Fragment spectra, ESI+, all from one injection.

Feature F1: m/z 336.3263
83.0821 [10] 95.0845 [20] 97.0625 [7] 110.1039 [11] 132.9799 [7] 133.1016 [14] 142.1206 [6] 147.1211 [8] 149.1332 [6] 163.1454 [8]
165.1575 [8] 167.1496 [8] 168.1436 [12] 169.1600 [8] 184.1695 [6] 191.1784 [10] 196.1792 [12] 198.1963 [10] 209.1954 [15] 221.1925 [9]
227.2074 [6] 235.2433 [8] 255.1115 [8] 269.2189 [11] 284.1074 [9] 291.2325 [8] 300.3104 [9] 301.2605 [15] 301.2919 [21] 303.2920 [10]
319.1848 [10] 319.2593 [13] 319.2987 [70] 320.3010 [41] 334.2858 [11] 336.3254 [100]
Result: Tentative composition C22H42NO+. Retention 5.0 min.

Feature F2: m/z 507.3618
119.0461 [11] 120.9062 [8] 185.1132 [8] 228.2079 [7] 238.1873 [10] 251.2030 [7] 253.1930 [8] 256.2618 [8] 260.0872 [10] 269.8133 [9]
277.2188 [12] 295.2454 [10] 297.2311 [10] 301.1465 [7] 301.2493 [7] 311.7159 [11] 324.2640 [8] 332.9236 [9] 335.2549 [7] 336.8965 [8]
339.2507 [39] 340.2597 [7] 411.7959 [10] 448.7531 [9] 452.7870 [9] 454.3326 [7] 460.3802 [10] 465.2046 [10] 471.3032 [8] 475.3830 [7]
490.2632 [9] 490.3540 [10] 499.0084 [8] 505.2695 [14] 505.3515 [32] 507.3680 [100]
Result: Tentative composition C30H51O6+. A better scan would help confirm this. Retention 5.0 min.

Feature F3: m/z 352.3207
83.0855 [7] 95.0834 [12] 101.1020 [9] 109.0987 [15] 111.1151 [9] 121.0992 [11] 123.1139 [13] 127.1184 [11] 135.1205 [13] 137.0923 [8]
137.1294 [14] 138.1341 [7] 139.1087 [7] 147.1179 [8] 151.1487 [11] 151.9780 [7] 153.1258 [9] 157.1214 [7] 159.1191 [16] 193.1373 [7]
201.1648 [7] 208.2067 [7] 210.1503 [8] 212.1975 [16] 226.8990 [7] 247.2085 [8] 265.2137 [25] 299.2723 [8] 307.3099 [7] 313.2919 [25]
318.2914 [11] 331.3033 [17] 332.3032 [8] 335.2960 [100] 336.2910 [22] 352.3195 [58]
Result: Tentative composition C22H42NO2+. (p = 0.80). Retention 5.0 min.
Peak formulas, by exact mass: 83.0855: C6H11+ | 95.0834: C7H11+ | 111.1151: C8H15+ | 121.0992: C9H13+ | 147.1179: C11H15+ | 151.1487: C11H19+ | 153.1258: C10H17O+ (loss of C12H25NO) | 157.1214: C9H17O2+ (loss of C13H25N) | 208.2067: C14H26N+ (loss of C8H16O2) | 265.2137: C17H29O2+ (loss of C5H13N) | 299.2723: C22H35+ (loss of 2 H2O + NH3) | 335.2960: C22H39O2+ (loss of NH3) | 336.2910: C21H38NO2+ (loss of CH4) | 352.3195: C22H42NO2+ (precursor)

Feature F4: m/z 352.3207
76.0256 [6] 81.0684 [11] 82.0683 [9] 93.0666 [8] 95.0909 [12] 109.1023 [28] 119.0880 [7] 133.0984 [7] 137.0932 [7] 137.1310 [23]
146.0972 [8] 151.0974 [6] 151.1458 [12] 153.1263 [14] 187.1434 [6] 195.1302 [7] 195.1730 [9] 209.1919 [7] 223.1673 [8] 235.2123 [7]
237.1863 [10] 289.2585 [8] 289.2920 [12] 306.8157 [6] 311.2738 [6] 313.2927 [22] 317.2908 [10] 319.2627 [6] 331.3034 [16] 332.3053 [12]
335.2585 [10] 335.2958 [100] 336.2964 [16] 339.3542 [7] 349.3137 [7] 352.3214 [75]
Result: Tentative composition C22H42NO2+. (p = 0.85). Retention 5.1 min.
Peak formulas, by exact mass: 81.0684: C6H9+ | 109.1023: C8H13+ | 137.1310: C10H17+ | 146.0972: C10H12N+ | 151.1458: C11H19+ | 153.1263: C10H17O+ (loss of C12H25NO) | 195.1730: C13H23O+ (loss of C9H19NO) | 223.1673: C14H23O2+ (loss of C8H19N) | 237.1863: C15H25O2+ (loss of C7H17N) | 335.2958: C22H39O2+ (loss of NH3) | 352.3214: C22H42NO2+ (precursor)

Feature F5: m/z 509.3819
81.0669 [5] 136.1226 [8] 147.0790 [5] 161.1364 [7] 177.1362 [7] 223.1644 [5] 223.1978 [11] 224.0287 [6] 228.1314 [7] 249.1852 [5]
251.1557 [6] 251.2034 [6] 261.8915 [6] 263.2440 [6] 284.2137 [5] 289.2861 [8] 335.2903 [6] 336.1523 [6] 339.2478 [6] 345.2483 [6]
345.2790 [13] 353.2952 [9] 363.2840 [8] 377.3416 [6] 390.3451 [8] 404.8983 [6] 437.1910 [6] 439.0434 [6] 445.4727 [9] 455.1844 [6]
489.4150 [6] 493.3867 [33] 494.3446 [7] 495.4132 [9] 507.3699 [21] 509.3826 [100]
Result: Composition C30H53O6+; not identified further. A better scan would help confirm this. Retention 5.1 min.

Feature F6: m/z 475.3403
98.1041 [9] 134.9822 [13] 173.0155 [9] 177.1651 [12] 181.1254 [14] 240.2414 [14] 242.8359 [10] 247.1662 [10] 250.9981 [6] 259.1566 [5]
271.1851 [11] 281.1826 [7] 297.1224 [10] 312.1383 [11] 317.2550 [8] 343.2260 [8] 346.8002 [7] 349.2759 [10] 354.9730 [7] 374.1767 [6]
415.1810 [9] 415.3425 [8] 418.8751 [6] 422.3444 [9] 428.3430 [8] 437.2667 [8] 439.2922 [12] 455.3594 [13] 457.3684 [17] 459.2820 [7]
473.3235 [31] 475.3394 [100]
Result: Tentative composition C27H48NaO5+. This ion alone may not settle the call. Retention 5.1 min.

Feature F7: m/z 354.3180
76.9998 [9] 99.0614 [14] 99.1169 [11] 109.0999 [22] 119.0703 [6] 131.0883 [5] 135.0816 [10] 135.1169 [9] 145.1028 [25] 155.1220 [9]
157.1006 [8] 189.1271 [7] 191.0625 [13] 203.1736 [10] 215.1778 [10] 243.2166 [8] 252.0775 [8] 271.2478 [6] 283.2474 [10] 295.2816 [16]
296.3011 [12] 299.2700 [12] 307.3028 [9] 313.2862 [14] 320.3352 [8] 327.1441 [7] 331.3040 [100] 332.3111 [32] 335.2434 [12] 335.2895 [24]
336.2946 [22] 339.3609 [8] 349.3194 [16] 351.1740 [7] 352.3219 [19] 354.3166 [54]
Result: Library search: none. No confident formula. Fragments with one fitting formula: 135.1169 C10H15+, 99.1169 C7H15+. Retention 5.1 min.

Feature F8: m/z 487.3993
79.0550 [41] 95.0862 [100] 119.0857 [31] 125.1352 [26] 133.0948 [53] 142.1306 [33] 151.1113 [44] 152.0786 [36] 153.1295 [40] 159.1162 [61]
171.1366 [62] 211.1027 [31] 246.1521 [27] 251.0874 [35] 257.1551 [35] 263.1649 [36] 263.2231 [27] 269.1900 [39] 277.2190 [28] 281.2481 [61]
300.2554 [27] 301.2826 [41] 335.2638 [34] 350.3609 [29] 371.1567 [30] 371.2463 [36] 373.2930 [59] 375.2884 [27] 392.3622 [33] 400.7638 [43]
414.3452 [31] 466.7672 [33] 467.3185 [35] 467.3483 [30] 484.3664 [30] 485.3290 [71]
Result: Tentative composition C28H55O6+. A better scan would help confirm this. Retention 5.2 min.

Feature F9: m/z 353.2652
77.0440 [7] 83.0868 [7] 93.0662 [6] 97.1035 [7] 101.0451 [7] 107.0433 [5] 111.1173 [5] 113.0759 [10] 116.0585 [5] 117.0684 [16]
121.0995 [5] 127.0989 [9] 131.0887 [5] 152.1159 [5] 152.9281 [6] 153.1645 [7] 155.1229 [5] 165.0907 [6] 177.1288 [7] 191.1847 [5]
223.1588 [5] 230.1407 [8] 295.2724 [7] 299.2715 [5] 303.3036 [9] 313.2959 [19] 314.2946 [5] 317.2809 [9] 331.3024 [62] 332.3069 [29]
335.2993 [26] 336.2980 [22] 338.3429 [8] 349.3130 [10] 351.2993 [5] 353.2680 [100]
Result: Tentative composition C19H38NaO4+. This ion alone may not settle the call. Much of the strong signal is not assigned to this ion. Retention 5.2 min.

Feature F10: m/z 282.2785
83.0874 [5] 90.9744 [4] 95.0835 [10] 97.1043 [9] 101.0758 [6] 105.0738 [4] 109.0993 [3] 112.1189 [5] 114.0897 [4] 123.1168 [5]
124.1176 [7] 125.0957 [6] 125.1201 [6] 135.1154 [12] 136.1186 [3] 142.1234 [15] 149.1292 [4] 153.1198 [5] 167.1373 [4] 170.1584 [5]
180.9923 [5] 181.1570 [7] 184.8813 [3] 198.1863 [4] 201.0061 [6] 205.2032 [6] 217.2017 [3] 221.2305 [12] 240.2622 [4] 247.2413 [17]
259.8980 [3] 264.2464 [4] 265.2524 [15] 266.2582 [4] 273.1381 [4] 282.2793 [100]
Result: Composition C18H36NO+; not identified further. Retention 5.2 min.

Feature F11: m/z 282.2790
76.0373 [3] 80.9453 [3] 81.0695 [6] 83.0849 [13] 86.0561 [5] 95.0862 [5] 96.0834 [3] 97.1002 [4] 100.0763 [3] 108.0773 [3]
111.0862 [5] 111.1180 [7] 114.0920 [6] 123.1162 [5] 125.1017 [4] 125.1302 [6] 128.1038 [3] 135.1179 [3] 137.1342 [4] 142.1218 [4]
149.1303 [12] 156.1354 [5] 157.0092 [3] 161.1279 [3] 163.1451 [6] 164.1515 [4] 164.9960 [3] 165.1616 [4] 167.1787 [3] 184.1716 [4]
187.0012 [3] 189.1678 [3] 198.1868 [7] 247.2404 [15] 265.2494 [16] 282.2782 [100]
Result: Likely the lipid FA 18:1 amide (C18H35NO, [M+H]+). (p = 0.74). Retention 5.2 min.
Peak formulas, by exact mass: 81.0695: C6H9+ | 83.0849: C6H11+ (loss of C12H25NO) | 95.0862: C7H11+ (loss of C11H25NO) | 97.1002: C7H13+ (loss of C11H23NO) | 100.0763: C5H10NO+ (loss of C13H26) | 111.1180: C8H15+ (loss of C10H21NO) | 114.0920: C6H12NO+ (loss of C12H24) | 123.1162: C9H15+ (loss of C9H21NO) | 125.1302: C9H17+ (loss of C9H19NO) | 135.1179: C10H15+ (loss of C8H21NO) | 142.1218: C8H16NO+ (loss of C10H20) | 149.1303: C11H17+ (loss of C7H19NO) | 165.1616: C12H21+ (loss of C6H15NO) | 167.1787: C12H23+ (loss of C6H13NO) | 247.2404: C18H31+ (loss of H2O + NH3) | 265.2494: C18H33O+ (loss of NH3) | 282.2782: C18H36NO+ (precursor)

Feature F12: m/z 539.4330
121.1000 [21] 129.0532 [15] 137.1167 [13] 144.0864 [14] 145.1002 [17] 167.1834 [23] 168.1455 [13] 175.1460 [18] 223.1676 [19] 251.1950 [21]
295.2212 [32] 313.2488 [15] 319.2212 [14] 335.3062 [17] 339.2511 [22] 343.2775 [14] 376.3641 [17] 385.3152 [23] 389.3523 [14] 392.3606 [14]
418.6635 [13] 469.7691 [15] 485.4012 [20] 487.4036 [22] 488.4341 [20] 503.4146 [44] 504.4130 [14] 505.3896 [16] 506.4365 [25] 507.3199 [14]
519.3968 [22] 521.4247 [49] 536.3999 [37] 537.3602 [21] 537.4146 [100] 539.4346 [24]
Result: Tentative composition C32H59O6+. A better scan would help confirm this. Retention 5.2 min.

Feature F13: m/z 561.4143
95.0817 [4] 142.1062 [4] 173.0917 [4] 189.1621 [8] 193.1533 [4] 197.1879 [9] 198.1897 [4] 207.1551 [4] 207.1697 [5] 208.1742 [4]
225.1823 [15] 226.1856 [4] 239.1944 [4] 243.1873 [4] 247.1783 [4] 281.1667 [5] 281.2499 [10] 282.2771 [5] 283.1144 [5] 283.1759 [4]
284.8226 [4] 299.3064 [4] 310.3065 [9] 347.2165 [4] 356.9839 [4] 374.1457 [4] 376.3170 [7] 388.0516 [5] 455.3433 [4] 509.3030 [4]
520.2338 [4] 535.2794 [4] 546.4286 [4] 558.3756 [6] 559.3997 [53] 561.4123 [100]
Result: Tentative composition C32H58NaO6+. A better scan would help confirm this. Retention 5.3 min.

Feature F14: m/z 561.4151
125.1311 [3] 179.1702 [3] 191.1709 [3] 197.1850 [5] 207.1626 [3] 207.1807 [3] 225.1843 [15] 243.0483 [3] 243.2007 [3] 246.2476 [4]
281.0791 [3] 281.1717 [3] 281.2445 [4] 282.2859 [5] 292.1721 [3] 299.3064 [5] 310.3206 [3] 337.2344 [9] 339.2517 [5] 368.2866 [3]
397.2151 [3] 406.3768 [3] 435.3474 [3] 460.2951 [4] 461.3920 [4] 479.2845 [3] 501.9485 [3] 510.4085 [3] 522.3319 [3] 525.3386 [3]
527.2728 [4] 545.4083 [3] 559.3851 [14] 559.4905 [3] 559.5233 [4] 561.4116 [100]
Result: Tentative composition C34H57O6+. A better scan would help confirm this. Retention 5.3 min.

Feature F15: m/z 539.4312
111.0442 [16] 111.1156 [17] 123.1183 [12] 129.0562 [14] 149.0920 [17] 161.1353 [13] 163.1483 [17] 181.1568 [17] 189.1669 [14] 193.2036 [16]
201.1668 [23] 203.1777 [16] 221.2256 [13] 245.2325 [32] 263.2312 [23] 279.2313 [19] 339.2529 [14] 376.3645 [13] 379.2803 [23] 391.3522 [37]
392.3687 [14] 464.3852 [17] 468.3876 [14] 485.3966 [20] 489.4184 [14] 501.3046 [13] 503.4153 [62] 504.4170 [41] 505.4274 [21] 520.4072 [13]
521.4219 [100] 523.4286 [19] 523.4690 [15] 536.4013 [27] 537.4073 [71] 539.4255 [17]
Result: Tentative composition C32H59O6+. A better scan would help confirm this. Retention 5.3 min.

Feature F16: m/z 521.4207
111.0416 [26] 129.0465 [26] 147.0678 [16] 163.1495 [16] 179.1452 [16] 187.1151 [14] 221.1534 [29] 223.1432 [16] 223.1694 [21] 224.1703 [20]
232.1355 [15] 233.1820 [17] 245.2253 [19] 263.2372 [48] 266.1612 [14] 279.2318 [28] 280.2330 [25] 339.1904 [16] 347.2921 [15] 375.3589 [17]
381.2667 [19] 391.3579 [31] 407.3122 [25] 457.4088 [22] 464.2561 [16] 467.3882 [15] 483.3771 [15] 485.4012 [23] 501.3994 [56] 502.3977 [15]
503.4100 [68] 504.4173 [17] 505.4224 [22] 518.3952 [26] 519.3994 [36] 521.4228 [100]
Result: Tentative composition C32H57O5+. A better scan would help confirm this. Retention 5.3 min.

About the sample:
Organism or sample type: Homo sapiens
Instrument: maXis
Title: DrugMetabolism
